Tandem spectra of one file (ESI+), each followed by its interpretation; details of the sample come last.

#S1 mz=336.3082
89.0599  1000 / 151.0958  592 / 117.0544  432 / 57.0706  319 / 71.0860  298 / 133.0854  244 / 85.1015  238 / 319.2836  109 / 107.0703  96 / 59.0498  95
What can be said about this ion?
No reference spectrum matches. No formula scored well. Losses from the precursor: NH3 to 319.2836. Low-mass fragments fit 89.0599 C4H9O2+, 85.1015 C6H13+, 71.0860 C5H11+, 59.0498 C3H7O+, 57.0706 C4H9+. RT = 726 s

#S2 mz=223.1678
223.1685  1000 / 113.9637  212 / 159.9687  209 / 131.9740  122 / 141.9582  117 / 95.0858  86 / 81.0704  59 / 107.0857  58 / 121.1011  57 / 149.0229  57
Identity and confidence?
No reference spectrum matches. No formula scored well. Low-mass fragments fit 107.0857 C8H11+, 95.0858 C7H11+, 81.0704 C6H9+. RT = 724 s

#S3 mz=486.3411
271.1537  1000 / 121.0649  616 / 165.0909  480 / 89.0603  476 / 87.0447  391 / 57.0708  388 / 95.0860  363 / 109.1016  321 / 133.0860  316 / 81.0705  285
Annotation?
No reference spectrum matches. No formula scored well. Low-mass fragments fit 109.1016 C8H13+, 95.0860 C7H11+, 89.0603 C4H9O2+, 87.0447 C4H7O2+, 81.0705 C6H9+, 57.0708 C4H9+. RT = 725 s

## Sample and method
Listed for the study as a whole: Synechococcus, environmental samples
Mass spectrometer: Q Exactive
Material: marine DOM
Method: Pos mode, MS2
Data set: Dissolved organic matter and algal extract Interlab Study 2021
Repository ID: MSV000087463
